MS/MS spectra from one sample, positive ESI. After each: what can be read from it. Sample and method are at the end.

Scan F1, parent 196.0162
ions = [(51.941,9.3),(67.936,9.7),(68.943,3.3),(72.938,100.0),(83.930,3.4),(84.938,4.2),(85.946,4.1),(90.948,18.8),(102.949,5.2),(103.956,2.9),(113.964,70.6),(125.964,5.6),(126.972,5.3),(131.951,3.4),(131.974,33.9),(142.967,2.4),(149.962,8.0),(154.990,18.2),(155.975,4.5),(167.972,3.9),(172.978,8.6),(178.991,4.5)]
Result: Reads as inorganic or metal-containing ion. Estimated probability 0.80. Elutes at 14.3 min.

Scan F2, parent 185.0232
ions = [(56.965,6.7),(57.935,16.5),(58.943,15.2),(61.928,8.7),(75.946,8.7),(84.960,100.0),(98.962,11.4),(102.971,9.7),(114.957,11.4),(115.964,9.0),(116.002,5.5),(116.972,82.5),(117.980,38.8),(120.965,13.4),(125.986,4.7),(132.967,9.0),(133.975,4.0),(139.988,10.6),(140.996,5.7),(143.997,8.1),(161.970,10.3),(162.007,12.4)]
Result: Reads as inorganic or metal-containing ion. Estimated probability 0.80. Elutes at 14.2 min.

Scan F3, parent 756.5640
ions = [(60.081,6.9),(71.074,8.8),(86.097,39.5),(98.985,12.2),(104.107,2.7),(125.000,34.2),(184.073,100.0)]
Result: Low-mass fragments fit 86.097 C5H12N+, 60.081 C3H10N+. Elutes at 14.2 min.

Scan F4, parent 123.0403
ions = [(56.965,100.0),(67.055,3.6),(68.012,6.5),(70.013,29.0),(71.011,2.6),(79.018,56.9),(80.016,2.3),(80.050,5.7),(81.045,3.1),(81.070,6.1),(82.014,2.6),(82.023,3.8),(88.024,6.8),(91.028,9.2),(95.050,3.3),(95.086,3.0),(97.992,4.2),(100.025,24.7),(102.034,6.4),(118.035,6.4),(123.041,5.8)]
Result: Not annotated. Elutes at 14.2 min.

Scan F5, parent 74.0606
ions = [(56.050,18.1,"C3H6N+ loss of H2O"),(57.034,3.2,"C3H5O+ loss of NH3"),(71.022,0.9),(74.061,100.0,"precursor")]
Result: Tentative composition C3H8NO+. Estimated probability 0.89. Elutes at 14.3 min.
Possible structures for C3H7NO [M+H]+ (probability): 2-aminoprop-2-en-1-ol, C=C(N)CO 0.15; N-Methylacetamide, CNC(C)=O 0.11; Propanamide, CCC(N)=O 0.09; 3-aminoprop-2-en-1-ol, NC=CCO 0.08; Aminoacetone, CC(=O)CN 0.07; other 0.50

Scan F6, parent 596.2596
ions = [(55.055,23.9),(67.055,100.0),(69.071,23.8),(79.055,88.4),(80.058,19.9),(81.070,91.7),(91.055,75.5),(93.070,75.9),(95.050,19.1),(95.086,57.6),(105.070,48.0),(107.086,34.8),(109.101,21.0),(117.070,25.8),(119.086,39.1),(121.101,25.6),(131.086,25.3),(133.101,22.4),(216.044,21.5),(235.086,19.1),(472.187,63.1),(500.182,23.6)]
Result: Ranked ion formulas (unconfirmed): C31H38N3O9+ 0.17. Low-mass fragments fit 133.101 C10H13+, 131.086 C10H11+, 121.101 C9H13+, 119.086 C9H11+, 117.070 C9H9+, 109.101 C8H13+, 107.086 C8H11+, 105.070 C8H9+, 95.086 C7H11+, 95.050 C6H7O+, 93.070 C7H9+, 91.055 C7H7+, 81.070 C6H9+, 79.055 C6H7+, 69.071 C5H9+, 67.055 C5H7+, 55.055 C4H7+. Commonly read as 91.055 (benzyl or tropylium), though other structures fit. Elutes at 14.2 min.

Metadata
Species: Arabidopsis thaliana
Acquired on: Q Exactive
This injection: treatment: wounding; material: leaves; setting: far-red enriched light; extract: methanol-water (1:1); time: 3 h after wounding; method: C18 reverse phase, positive ESI, Q Exactive; genotype: wild type (Col)
Title: Athaliana WT mutant 0-6h positive mode
